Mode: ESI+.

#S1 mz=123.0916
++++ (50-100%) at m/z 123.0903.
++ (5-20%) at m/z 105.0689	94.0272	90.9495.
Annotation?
Ion formula probably C7H11N2+. Eluted at 0.8 min.

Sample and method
Mass spectrometer: maXis
Sample metadata: run type: blank
Data set: Staphylococcus healthy skin isolates
MassIVE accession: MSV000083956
